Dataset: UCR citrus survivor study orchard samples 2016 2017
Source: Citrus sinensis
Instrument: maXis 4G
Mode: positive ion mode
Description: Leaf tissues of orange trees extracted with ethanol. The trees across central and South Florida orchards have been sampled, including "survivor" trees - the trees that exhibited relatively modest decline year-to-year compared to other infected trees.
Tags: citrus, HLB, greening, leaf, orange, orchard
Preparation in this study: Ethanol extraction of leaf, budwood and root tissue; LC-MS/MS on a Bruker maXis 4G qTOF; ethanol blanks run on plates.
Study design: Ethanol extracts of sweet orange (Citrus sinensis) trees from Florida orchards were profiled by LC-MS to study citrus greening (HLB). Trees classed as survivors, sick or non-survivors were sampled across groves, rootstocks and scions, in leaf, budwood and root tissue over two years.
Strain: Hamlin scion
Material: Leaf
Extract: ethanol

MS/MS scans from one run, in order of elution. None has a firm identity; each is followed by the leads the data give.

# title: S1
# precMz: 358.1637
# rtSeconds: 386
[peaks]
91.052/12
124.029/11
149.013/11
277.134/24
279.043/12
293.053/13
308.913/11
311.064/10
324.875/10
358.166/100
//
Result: Best ion formula, uncertain: C20H24NO5+. A better scan would help confirm this. Much of the strong signal is not assigned to this ion.

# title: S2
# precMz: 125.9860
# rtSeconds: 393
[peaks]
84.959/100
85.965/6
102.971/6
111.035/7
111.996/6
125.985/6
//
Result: Reads as calcium adduct ion (CaC3H4NO2+).

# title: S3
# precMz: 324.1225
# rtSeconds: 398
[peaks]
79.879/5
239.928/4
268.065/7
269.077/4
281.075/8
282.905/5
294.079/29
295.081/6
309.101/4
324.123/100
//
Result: Best ion formula, uncertain: C19H18NO4+.

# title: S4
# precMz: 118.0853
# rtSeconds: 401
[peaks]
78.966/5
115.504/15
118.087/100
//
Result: Composition C5H12NO2+; not identified further. A better scan would help confirm this.

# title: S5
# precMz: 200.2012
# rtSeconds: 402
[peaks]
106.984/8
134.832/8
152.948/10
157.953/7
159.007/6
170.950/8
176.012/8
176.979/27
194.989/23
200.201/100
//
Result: Best ion formula, uncertain: C12H26NO+. A better scan would help confirm this.

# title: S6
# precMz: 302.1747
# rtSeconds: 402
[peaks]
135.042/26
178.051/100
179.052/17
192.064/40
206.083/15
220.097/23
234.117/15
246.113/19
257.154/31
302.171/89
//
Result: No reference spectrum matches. Tentative formulas, best first: C18H24NO3+ 0.61. The first would be C18H23NO3 as [M+H]+. Assuming C18H24NO3+: fragment formulas: 257.154 C17H21O2+, 246.113 C14H16NO3+, 220.097 C12H14NO3+, 192.064 C10H10NO3+, 178.051 C9H8NO3+. Losses from the precursor: CH3NO to 257.154, C4H8 to 246.113.

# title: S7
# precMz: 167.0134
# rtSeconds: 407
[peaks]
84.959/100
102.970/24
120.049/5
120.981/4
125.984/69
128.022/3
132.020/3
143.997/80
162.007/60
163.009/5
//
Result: Likely inorganic or metal-containing ion.

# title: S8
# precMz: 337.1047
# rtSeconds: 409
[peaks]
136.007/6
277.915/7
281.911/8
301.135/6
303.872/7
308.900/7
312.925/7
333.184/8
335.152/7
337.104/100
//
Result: Best ion formula, uncertain: C18H18NaO5+. Another ion of the same compound would help confirm this.

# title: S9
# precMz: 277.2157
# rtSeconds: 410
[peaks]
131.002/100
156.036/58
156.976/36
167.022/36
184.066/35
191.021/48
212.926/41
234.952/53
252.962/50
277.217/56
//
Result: Best ion formula, uncertain: C18H29O2+. A better scan would help confirm this.

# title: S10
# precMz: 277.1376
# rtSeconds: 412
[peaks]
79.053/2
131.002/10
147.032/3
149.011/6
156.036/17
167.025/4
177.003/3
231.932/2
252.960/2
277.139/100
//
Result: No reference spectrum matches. No confident formula.

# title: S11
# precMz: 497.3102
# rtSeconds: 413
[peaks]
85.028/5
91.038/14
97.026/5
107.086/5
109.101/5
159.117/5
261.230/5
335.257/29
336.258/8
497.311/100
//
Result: Best ion formula, uncertain: C27H45O8+.
Fragment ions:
  m/z 497.311 C27H45O8+ precursor
  m/z 335.257 C21H35O3+ (loss of C6H10O5)
  m/z 159.117 C12H15+
  m/z 109.101 C8H13+
  m/z 107.086 C8H11+
  m/z 91.038 C3H7O3+
  m/z 85.028 C4H5O2+

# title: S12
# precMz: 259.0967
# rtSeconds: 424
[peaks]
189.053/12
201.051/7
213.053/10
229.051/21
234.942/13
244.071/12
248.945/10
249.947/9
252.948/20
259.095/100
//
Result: Best ion formula, uncertain: C15H15O4+.

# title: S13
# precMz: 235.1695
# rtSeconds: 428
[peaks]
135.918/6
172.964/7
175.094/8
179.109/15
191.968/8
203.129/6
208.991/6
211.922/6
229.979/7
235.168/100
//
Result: Composition C15H23O2+; not identified further. A better scan would help confirm this.

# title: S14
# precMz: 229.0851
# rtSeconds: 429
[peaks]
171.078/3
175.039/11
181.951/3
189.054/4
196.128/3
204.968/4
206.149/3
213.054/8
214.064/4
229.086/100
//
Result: Composition C14H13O3+; not identified further.

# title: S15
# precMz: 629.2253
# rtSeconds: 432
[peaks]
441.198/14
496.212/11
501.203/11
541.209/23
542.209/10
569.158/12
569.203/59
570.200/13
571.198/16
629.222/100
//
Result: Best ion formula, uncertain: C30H38NaO13+. A better scan would help confirm this.

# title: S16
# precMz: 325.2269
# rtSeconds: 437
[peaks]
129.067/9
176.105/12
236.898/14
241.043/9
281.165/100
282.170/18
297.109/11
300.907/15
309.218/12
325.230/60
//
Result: Best ion formula, uncertain: C21H29N2O+. Likely class: Benzene and substituted derivatives.
Fragment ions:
  m/z 325.230 C21H29N2O+ precursor
  m/z 281.165 C18H21N2O+ (loss of C3H8)
  m/z 176.105 C11H14NO+ (loss of C10H15N)

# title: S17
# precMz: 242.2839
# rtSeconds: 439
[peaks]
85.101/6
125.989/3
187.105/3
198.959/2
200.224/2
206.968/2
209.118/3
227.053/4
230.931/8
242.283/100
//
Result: Best ion formula, uncertain: C16H36N+.

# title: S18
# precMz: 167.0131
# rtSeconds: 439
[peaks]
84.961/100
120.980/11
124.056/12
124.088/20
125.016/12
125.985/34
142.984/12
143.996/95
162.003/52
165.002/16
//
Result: Likely inorganic or metal-containing ion. A better scan would help confirm this.

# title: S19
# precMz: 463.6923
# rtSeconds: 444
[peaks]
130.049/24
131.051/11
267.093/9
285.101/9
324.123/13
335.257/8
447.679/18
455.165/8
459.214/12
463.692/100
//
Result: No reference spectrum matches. No confident formula.

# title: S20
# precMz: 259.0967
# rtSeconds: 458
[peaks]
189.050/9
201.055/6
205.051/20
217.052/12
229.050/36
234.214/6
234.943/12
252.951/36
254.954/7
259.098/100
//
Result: C15H15O4+; most likely C15H14O4 as [M+H]+. No structure assigned.

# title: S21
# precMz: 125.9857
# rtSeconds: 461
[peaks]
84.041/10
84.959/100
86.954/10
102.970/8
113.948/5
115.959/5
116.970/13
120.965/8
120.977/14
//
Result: Likely inorganic or metal-containing ion.

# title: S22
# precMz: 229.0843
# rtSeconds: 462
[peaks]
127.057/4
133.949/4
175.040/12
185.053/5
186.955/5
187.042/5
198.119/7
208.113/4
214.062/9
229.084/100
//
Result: Composition C14H13O3+; not identified further. A better scan would help confirm this.

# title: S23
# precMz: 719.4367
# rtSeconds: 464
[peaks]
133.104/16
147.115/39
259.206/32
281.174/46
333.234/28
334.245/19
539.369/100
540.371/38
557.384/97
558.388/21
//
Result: Best ion formula, uncertain: C40H63O11+.
Fragment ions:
  m/z 557.384 C34H53O6+ (loss of C6H10O5)
  m/z 539.369 C34H51O5+ (loss of C6H12O6)
  m/z 281.174 C16H25O4+
  m/z 259.206 C18H27O+
  m/z 147.115 C11H15+

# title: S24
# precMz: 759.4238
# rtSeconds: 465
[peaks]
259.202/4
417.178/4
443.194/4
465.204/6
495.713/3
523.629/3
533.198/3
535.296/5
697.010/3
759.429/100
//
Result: Best ion formula, uncertain: C40H64NaO12+. A better scan would help confirm this.

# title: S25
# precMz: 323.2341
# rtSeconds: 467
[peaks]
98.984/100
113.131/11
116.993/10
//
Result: Tentatively Bis(2-ethylhexyl) phosphate, CCCCC(CC)COP(=O)(O)OCC(CC)CCCC (C16H35O4P, [M+H]+). Likely class: Organic phosphoric acids and derivatives.
Fragment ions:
  m/z 98.984 H4O4P+
Ranked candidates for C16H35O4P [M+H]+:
  Bis(2-ethylhexyl) phosphate, CCCCC(CC)COP(=O)(O)OCC(CC)CCCC, p=62%
  none of these, p=38%

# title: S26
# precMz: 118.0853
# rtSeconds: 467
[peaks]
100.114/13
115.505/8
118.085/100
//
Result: Composition C5H12NO2+; not identified further. A better scan would help confirm this.

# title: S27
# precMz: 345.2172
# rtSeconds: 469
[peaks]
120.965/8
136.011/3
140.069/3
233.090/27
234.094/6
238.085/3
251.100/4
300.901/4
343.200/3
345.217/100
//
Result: Tentatively Bis(2-ethylhexyl) phosphate, CCCCC(CC)COP(=O)(O)OCC(CC)CCCC (C16H35O4P, [M+Na]+).

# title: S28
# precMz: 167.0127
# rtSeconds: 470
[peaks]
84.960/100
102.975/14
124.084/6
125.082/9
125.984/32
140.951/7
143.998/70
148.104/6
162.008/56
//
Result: Reads as calcium adduct ion (CaC5H7N2O2+). A better scan would help confirm this.

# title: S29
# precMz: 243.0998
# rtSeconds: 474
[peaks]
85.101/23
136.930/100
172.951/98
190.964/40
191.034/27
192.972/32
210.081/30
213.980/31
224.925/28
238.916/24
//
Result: Composition C15H15O3+; not identified further. A better scan would help confirm this. Much of the strong signal is not assigned to this ion.

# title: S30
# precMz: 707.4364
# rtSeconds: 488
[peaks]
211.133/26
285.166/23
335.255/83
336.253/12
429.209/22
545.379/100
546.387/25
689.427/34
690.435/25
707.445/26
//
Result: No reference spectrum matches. Tentative formulas, best first: C40H59N4O7+ 0.14. Losses from the precursor: H2O to 689.427, C6H10O5 to 545.379.

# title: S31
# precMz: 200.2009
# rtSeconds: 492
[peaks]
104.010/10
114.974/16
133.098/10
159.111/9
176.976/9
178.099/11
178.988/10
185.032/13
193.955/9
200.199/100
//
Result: Best ion formula, uncertain: C12H26NO+. A better scan would help confirm this.

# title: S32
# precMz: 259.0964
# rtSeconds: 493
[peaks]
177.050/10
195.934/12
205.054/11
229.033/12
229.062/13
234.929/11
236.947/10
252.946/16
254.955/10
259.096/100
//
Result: Composition C15H15O4+; not identified further. A better scan would help confirm this. Much of the strong signal is not assigned to this ion.

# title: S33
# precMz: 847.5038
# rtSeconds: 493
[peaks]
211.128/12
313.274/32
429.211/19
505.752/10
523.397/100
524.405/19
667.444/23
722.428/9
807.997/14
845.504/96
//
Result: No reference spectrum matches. No confident formula. Losses from the precursor: C6H12O6 to 667.444, C12H20O10 to 523.397.

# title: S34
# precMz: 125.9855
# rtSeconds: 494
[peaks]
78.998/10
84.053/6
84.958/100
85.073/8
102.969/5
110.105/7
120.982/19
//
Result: Reads as calcium adduct ion (CaC3H4NO2+).
